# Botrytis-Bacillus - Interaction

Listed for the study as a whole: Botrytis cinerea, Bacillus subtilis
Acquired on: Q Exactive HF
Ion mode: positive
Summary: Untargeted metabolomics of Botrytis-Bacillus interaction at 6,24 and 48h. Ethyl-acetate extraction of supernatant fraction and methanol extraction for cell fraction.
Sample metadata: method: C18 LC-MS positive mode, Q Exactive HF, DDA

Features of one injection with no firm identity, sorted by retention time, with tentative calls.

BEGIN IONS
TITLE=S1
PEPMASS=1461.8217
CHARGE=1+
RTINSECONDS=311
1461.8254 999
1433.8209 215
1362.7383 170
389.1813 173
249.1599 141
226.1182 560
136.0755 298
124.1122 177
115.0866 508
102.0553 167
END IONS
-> Ion C73H113N12O19+, likely [M+H]+ of C73H112N12O19; structure open.
Peak formulas, by exact mass: m/z 1461.8254 C73H113N12O19+ precursor; m/z 1362.7383 C71H100N11O16+ (loss of C2H13NO3); m/z 389.1813 C18H29O9+; m/z 249.1599 C14H21N2O2+; m/z 226.1182 C10H16N3O3+; m/z 136.0755 C8H10NO+; m/z 124.1122 C8H14N+; m/z 115.0866 C5H11N2O+; m/z 102.0553 C4H8NO2+

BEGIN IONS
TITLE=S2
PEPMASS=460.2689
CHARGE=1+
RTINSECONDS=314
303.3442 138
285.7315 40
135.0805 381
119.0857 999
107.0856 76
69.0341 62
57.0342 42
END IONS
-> Ion formula C26H38NO6+; adduct and structure open. A better scan would help confirm this.
Peak formulas, by exact mass: m/z 135.0805 C9H11O+; m/z 119.0857 C9H11+; m/z 107.0856 C8H11+; m/z 69.0341 C4H5O+; m/z 57.0342 C3H5O+

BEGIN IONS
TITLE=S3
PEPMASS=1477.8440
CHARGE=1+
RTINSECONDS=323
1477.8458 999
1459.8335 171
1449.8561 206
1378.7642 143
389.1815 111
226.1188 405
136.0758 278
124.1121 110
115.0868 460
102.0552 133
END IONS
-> Tentatively CCC(C)CCCCCCCCCCCCC(=O)NC(CCC(=O)O)C(=O)NC(CCCN)C(=O)NC1Cc2ccc(cc2)OC(=O)C(C(C)CC)NC(=O)C(Cc2ccc(O)cc2)NC(=O)C(CCC(N)=O)NC(=O)C2CCCN2C(=O)C(CC)NC(=O)C(CCC(=O)O)NC(=O)C(C(C)O)NC1=O or a related isomer (C74H114N12O19, [M+H]+). What was isolated is the M+2 isotope of that ion.

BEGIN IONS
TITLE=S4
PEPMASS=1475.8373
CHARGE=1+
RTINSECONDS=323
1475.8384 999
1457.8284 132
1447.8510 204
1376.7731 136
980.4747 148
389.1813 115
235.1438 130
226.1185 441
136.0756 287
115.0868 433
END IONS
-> Ion C74H115N12O19+, likely [M+H]+ of C74H114N12O19; structure open.
Structure candidates for C74H114N12O19 [M+H]+, most likely first: SNA-60-367-17, CCC(C)C1N=C(O)C(Cc2ccc(O)cc2)N=C(O)C(CCC(N)=O)N=C(O)C2CCCN2C(=O)C(C(C)C)N=C(O)C(CCC(=O)O)N=C(O)C(C(C)O)N=C(O)C(NC(=O)C(CCCN)NC(=O)C(CCC(=O)O)NC(=O)CCCCCCCCCCCCC(C)C)Cc2ccc(cc2)OC1=O (0.19); SNA-60-367-18, CCCCCCCCCCCCCCCC(=O)NC(CCC(=O)O)C(=O)NC(CCCN)C(=O)NC1Cc2ccc(cc2)OC(=O)C(C(C)CC)N=C(O)C(Cc2ccc(O)cc2)N=C(O)C(CCC(N)=O)N=C(O)C2CCCN2C(=O)C(C(C)C)N=C(O)C(CCC(=O)O)N=C(O)C(C(C)O)N=C1O (0.16); none of these (0.65)
Peak formulas, by exact mass: m/z 1475.8384 C74H115N12O19+ precursor; m/z 1457.8284 C74H113N12O18+ (loss of H2O); m/z 1447.8510 C73H115N12O18+ (loss of CO); m/z 1376.7731 C69H106N11O18+ (loss of C5H9NO); m/z 389.1813 C18H29O9+; m/z 235.1438 C13H19N2O2+; m/z 226.1185 C10H16N3O3+; m/z 136.0756 C8H10NO+; m/z 115.0868 C5H11N2O+

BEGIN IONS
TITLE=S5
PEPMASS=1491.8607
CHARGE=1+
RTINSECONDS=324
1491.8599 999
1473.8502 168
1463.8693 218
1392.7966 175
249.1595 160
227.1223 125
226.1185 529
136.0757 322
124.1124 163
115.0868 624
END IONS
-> Ion formula probably C75H117N12O19+. What was isolated is the M+2 isotope of that ion.

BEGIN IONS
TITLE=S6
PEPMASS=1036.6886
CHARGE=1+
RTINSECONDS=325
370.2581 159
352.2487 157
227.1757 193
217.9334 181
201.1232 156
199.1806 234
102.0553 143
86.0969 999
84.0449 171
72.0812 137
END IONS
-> Ion C53H94N7O13+, likely [M+H]+ of C53H93N7O13; structure open.
Structure candidates for C53H93N7O13 [M+H]+, most likely first: Surfactin C, CC(C)CCCCCCCCCC1CC(O)=NC(CCC(=O)O)C(O)=NC(CC(C)C)C(O)=NC(CC(C)C)C(O)=NC(C(C)C)C(O)=NC(CC(=O)O)C(O)=NC(CC(C)C)C(O)=NC(CC(C)C)C(=O)O1 (0.30); CCCCCCCCCCCCC1CC(=O)NC(CCC(=O)O)C(=O)NC(CC(C)C)C(=O)NC(CC(C)C)C(=O)NC(C(C)C)C(=O)NC(CC(=O)O)C(=O)NC(CC(C)C)C(=O)NC(CC(C)C)C(=O)O1 (0.15); CC(C)CCCCCCCCCCC1OC(=O)C(CC(C)C)NC(=O)C(CC(C)C)NC(=O)C(CC(=O)O)NC(=O)C(C(C)C)NC(=O)C(CC(C)C)NC(=O)C(CC(C)C)NC(=O)C(CCC(=O)O)NC1=O (0.07); CCC(C)CCCCCCCCC1CC(O)=NC(CCC(=O)O)C(O)=NC(CC(C)C)C(O)=NC(CC(C)C)C(O)=NC(C(C)C)C(O)=NC(CC(=O)O)C(O)=NC(CC(C)C)C(O)=NC(CC(C)C)C(=O)O1 (0.06); CCC(C)CCCCCCCCC1CC(=O)NC(CCC(=O)O)C(=O)NC(CC(C)C)C(=O)NC(CC(C)C)C(=O)NC(C(C)C)C(=O)NC(CC(=O)O)C(=O)NC(CC(C)C)C(=O)NC(C(C)CC)C(=O)O1 (0.05); none of these (0.37)
Peak formulas, by exact mass: m/z 370.2581 C18H34N4O4+•; m/z 352.2487 C20H34NO4+; m/z 227.1757 C12H23N2O2+; m/z 201.1232 C9H17N2O3+; m/z 199.1806 C11H23N2O+; m/z 102.0553 C4H8NO2+; m/z 86.0969 C5H12N+; m/z 84.0449 C4H6NO+; m/z 72.0812 C4H10N+

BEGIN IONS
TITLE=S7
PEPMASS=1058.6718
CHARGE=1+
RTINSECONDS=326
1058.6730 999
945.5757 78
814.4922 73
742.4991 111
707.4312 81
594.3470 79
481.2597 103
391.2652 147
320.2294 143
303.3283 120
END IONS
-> Ion C53H93N7NaO13+, likely [M+Na]+ of C53H93N7O13; structure open.
Structure candidates for C53H93N7O13 [M+Na]+, most likely first: Surfactin C, CC(C)CCCCCCCCCC1CC(O)=NC(CCC(=O)O)C(O)=NC(CC(C)C)C(O)=NC(CC(C)C)C(O)=NC(C(C)C)C(O)=NC(CC(=O)O)C(O)=NC(CC(C)C)C(O)=NC(CC(C)C)C(=O)O1 (0.18); CC(C)CCCCCCCCCCC1OC(=O)C(CC(C)C)NC(=O)C(CC(C)C)NC(=O)C(CC(=O)O)NC(=O)C(C(C)C)NC(=O)C(CC(C)C)NC(=O)C(CC(C)C)NC(=O)C(CCC(=O)O)NC1=O (0.10); CCCCCCCCCCCCC1CC(=O)NC(CCC(=O)O)C(=O)NC(CC(C)C)C(=O)NC(CC(C)C)C(=O)NC(C(C)C)C(=O)NC(CC(=O)O)C(=O)NC(CC(C)C)C(=O)NC(CC(C)C)C(=O)O1 (0.07); CCC(C)CCCCCCCCC1CC(O)=NC(CCC(=O)O)C(O)=NC(CC(C)C)C(O)=NC(CC(C)C)C(O)=NC(C(C)C)C(O)=NC(CC(=O)O)C(O)=NC(CC(C)C)C(O)=NC(CC(C)C)C(=O)O1 (0.06); CCC(C)CCCCCCCCC1CC(=O)NC(CCC(=O)O)C(=O)NC(CC(C)C)C(=O)NC(CC(C)C)C(=O)NC(C(C)C)C(=O)NC(CC(=O)O)C(=O)NC(CC(C)C)C(=O)NC(C(C)CC)C(=O)O1 (0.05); none of these (0.54)
Peak formulas, by exact mass: m/z 1058.6730 C53H93N7NaO13+ precursor; m/z 945.5757 C48H82N4NaO13+; m/z 391.2652 C14H36N6NaO5+; m/z 320.2294 C13H30N5O4+

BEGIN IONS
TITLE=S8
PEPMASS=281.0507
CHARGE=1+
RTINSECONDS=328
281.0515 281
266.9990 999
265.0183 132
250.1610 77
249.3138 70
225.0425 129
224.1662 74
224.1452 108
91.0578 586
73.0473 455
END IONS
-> Likely siloxane background ion.

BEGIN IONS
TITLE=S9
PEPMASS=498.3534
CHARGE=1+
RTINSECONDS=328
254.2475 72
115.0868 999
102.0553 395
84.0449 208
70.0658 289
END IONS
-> Ion formula probably C26H48N3O6+.
Peak formulas, by exact mass: m/z 254.2475 C16H32NO+; m/z 115.0868 C5H11N2O+; m/z 102.0553 C4H8NO2+; m/z 84.0449 C4H6NO+; m/z 70.0658 C4H8N+

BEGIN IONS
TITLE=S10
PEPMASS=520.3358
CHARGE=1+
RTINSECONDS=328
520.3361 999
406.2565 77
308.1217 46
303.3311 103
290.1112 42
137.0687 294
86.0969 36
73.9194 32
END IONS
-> Ion C26H47N3NaO6+, likely [M+Na]+ of C26H47N3O6; structure open.
Peak formulas, by exact mass: m/z 520.3361 C26H47N3NaO6+ precursor; m/z 406.2565 C21H37NNaO5+; m/z 308.1217 C12H19N3NaO5+; m/z 290.1112 C12H17N3NaO4+; m/z 137.0687 C5H10N2NaO+; m/z 86.0969 C5H12N+

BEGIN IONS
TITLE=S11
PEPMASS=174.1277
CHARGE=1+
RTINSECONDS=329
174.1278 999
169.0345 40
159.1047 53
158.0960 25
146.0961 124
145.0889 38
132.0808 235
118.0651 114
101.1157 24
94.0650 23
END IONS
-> [M+H]+ of C12H15N, probably 2,2,4-Trimethyl-1,2-dihydroquinoline, CC1=CC(C)(C)Nc2ccccc21.
Structure candidates for C12H15N [M+H]+, most likely first: 2,2,4-Trimethyl-1,2-dihydroquinoline, CC1=CC(C)(C)Nc2ccccc21 (0.84); none of these (0.16)
Peak formulas, by exact mass: m/z 174.1278 C12H16N+ precursor; m/z 159.1047 C11H13N+•; m/z 158.0960 C11H12N+ (loss of CH4); m/z 146.0961 C10H12N+ (loss of C2H4); m/z 145.0889 C10H11N+•; m/z 132.0808 C9H10N+ (loss of C3H6); m/z 118.0651 C8H8N+ (loss of C4H8); m/z 94.0650 C6H8N+ (loss of C6H8)

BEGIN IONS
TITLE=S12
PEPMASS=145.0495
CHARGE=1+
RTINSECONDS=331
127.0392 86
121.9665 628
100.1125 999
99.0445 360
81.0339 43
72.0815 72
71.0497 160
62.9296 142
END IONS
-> Ion formula C6H9O4+; adduct and structure open. May be an in-source fragment. Some main peaks are unassigned, so the spectrum may be mixed.

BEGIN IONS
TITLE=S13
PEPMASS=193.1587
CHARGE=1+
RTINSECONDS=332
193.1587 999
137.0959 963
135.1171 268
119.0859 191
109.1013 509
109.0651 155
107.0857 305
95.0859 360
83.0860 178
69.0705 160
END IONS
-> Ion C13H21O+, likely [M+H]+ of C13H20O; structure open.
Structure candidates for C13H20O [M+H]+, most likely first: beta-ionone, CC(=O)C=CC1=C(C)CCCC1(C)C (0.29); 2-methyl-3-(2,6,6-trimethylcyclohex-2-en-1-yl)prop-2-enal, CC(C=O)=CC1C(C)=CCCC1(C)C (0.04); 3a,6-dimethyl-6a-propan-2-yl-3,4-dihydro-1H-pentalen-2-one, CC1=CCC2(C)CC(=O)CC12C(C)C (0.04); CC(C)=C1CCC2(C)CC(=O)CC12C (0.03); none of these (0.60)
Peak formulas, by exact mass: m/z 193.1587 C13H21O+ precursor; m/z 137.0959 C9H13O+ (loss of C4H8); m/z 135.1171 C10H15+ (loss of C3H6O); m/z 119.0859 C9H11+ (loss of C4H10O); m/z 109.1013 C8H13+ (loss of C5H8O); m/z 109.0651 C7H9O+ (loss of C6H12); m/z 107.0857 C8H11+ (loss of C5H10O); m/z 95.0859 C7H11+ (loss of C6H10O); m/z 83.0860 C6H11+; m/z 69.0705 C5H9+

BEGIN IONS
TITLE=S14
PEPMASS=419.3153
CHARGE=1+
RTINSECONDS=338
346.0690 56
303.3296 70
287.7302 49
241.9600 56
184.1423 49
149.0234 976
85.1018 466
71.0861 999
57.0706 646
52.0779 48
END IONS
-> Ion C26H43O4+, likely [M+H]+ of C26H42O4; structure open.
Structure candidates for C26H42O4 [M+H]+, most likely first: Diisononyl phthalate, CC(C)CCCCCCOC(=O)c1ccccc1C(=O)OCCCCCCC(C)C (0.30); Bis(3,5,5-trimethylhexyl) phthalate, CC(CCOC(=O)c1ccccc1C(=O)OCCC(C)CC(C)(C)C)CC(C)(C)C (0.05); bis(2,4-dimethylheptyl) benzene-1,2-dicarboxylate, CCCC(C)CC(C)COC(=O)c1ccccc1C(=O)OCC(C)CC(C)CCC (0.03); none of these (0.62)
Peak formulas, by exact mass: m/z 149.0234 C8H5O3+; m/z 85.1018 C6H13+; m/z 71.0861 C5H11+; m/z 57.0706 C4H9+

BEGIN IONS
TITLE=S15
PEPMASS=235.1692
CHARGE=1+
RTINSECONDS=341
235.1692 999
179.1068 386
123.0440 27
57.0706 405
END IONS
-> [M+H]+ of C15H22O2, probably 3,5-Ditert-butyl-4-hydroxybenzaldehyde, CC(C)(C)c1cc(C=O)cc(C(C)(C)C)c1O.
Structure candidates for C15H22O2 [M+H]+, most likely first: 3,5-Ditert-butyl-4-hydroxybenzaldehyde, CC(C)(C)c1cc(C=O)cc(C(C)(C)C)c1O (0.88); 3,5-Di-tert-butylsalicylaldehyde, CC(C)(C)c1cc(C=O)c(O)c(C(C)(C)C)c1 (0.06); none of these (0.06)
Peak formulas, by exact mass: m/z 235.1692 C15H23O2+ precursor; m/z 179.1068 C11H15O2+ (*c1cc(C=O)cc(C(C)(C)C)c1O); m/z 123.0440 C7H7O2+; m/z 57.0706 C4H9+ (*C(C)(C)C)

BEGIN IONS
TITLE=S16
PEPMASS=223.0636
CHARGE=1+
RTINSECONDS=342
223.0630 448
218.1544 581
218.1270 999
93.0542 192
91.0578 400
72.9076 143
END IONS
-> Likely metal adduct ion. A better scan would help confirm this.

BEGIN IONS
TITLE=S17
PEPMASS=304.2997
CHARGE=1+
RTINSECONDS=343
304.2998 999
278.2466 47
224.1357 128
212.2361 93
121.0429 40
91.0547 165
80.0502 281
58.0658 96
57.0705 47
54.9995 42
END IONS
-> Ion formula C21H38N+; adduct and structure open. A better scan would help confirm this.
Peak formulas, by exact mass: m/z 304.2998 C21H38N+ precursor; m/z 91.0547 C7H7+; m/z 80.0502 C5H6N+; m/z 58.0658 C3H8N+; m/z 57.0705 C4H9+

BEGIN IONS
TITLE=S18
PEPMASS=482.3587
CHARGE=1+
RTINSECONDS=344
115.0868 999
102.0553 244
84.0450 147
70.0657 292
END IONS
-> Ion formula probably C26H48N3O5+.
Peak formulas, by exact mass: m/z 115.0868 C5H11N2O+; m/z 102.0553 C4H8NO2+; m/z 84.0450 C4H6NO+; m/z 70.0657 C4H8N+

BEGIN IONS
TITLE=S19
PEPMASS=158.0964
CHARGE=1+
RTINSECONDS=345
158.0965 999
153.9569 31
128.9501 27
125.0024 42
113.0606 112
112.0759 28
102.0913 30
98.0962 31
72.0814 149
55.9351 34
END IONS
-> Ion formula probably C11H12N+. May be an in-source fragment.

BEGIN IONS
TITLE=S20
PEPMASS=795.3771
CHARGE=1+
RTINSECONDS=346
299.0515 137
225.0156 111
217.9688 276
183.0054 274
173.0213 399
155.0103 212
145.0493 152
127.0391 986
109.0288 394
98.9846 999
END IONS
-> Ion formula probably C33H64O19P+.
Peak formulas, by exact mass: m/z 225.0156 C6H10O7P+; m/z 183.0054 C4H8O6P+; m/z 173.0213 C3H10O6P+; m/z 155.0103 C3H8O5P+; m/z 145.0493 C6H9O4+; m/z 127.0391 C6H7O3+; m/z 109.0288 C6H5O2+; m/z 98.9846 H4O4P+

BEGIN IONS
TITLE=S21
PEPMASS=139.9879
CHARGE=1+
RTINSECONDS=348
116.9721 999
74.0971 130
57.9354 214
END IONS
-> Likely inorganic or metal-containing ion. A better scan would help confirm this.

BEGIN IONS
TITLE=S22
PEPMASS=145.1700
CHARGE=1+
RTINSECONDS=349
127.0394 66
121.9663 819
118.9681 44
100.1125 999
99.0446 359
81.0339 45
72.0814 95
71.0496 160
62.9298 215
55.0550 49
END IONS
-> Ion formula probably C8H21N2+. Some main peaks are unassigned, so the spectrum may be mixed.

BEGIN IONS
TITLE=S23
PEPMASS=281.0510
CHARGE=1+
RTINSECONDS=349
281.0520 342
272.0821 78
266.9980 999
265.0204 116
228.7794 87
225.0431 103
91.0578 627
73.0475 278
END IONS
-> Likely siloxane background ion.

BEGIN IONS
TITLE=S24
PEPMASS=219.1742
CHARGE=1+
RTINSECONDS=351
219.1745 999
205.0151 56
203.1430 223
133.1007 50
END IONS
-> Ion C15H23O+, likely [M+H]+ of C15H22O; structure open.
Peak formulas, by exact mass: m/z 219.1745 C15H23O+ precursor; m/z 203.1430 C14H19O+ (loss of CH4); m/z 133.1007 C10H13+ (loss of C5H10O)

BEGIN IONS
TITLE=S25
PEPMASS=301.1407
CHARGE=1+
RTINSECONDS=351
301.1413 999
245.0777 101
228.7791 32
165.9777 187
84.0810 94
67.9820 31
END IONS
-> Losses from the precursor: C4H8 to 245.0777. Low-mass fragments fit 84.0810 C5H10N+. Commonly read as 84.0810 (lysine or pipecolate immonium), though other structures fit.

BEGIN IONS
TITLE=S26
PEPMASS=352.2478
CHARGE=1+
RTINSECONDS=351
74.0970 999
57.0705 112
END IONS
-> Ion formula probably C20H34NO4+.
Peak formulas, by exact mass: m/z 74.0970 C4H12N+; m/z 57.0705 C4H9+

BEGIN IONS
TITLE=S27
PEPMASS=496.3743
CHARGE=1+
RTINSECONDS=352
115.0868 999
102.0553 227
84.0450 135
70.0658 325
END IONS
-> Ion formula probably C27H50N3O5+.
Peak formulas, by exact mass: m/z 115.0868 C5H11N2O+; m/z 102.0553 C4H8NO2+; m/z 84.0450 C4H6NO+; m/z 70.0658 C4H8N+

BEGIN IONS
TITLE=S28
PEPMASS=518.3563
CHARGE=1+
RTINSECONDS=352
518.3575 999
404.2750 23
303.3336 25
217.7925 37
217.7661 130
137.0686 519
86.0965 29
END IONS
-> Ion C27H49N3NaO5+, likely [M+Na]+ of C27H49N3O5; structure open. A better scan would help confirm this.
Peak formulas, by exact mass: m/z 518.3575 C27H49N3NaO5+ precursor; m/z 137.0686 C5H10N2NaO+; m/z 86.0965 C5H12N+

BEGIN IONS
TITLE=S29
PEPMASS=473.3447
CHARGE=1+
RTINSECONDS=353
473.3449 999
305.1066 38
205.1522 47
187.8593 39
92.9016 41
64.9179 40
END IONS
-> Ion formula C24H50NaO7+; adduct and structure open. This ion alone may not settle the call.

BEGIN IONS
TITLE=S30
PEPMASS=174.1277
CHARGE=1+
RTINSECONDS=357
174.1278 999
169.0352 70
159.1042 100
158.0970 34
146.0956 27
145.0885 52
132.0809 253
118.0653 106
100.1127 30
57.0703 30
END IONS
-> [M+H]+ of C12H15N; best candidate, uncertain: 2,2,4-Trimethyl-1,2-dihydroquinoline, CC1=CC(C)(C)Nc2ccccc21. Likely class: Quinolines and derivatives.
Structure candidates for C12H15N [M+H]+, most likely first: 2,2,4-Trimethyl-1,2-dihydroquinoline, CC1=CC(C)(C)Nc2ccccc21 (0.64); none of these (0.36)
Peak formulas, by exact mass: m/z 174.1278 C12H16N+ precursor; m/z 159.1042 C11H13N+•; m/z 158.0970 C11H12N+ (loss of CH4); m/z 145.0885 C10H11N+•; m/z 132.0809 C9H10N+ (loss of C3H6); m/z 118.0653 C8H8N+ (loss of C4H8); m/z 57.0703 C4H9+

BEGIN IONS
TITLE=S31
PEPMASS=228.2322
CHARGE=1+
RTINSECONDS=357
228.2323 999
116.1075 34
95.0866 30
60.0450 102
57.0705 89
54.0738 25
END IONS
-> Ion C14H30NO+, likely [M+H]+ of C14H29NO; structure open.
Structure candidates for C14H29NO [M+H]+, most likely first: Tetradecanamide, CCCCCCCCCCCCCC(N)=O (0.33); N-dodecylacetamide, CCCCCCCCCCCCNC(C)=O (0.03); none of these (0.64)
Peak formulas, by exact mass: m/z 228.2323 C14H30NO+ precursor; m/z 116.1075 C6H14NO+; m/z 95.0866 C7H11+; m/z 60.0450 C2H6NO+; m/z 57.0705 C4H9+

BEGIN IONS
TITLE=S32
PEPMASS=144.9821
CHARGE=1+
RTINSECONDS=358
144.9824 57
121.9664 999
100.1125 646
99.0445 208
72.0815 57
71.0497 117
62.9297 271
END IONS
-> Likely inorganic or metal-containing ion. A better scan would help confirm this.

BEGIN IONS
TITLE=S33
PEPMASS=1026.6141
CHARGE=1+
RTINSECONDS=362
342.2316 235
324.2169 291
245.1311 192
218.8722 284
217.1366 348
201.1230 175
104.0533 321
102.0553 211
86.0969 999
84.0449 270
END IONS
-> Ion C50H88N7O13S+, likely [M+H]+ of C50H87N7O13S; structure open.
Peak formulas, by exact mass: m/z 342.2316 C21H30N2O2+•; m/z 324.2169 C18H30NO4+; m/z 217.1366 C10H21N2OS+; m/z 201.1230 C9H17N2O3+; m/z 104.0533 C4H10NS+; m/z 102.0553 C4H8NO2+; m/z 86.0969 C5H12N+; m/z 84.0449 C4H6NO+

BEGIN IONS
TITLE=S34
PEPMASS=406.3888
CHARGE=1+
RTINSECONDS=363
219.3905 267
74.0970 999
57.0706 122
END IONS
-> Ion formula probably C23H52NO4+. A better scan would help confirm this.
Peak formulas, by exact mass: m/z 74.0970 C4H12N+; m/z 57.0706 C4H9+
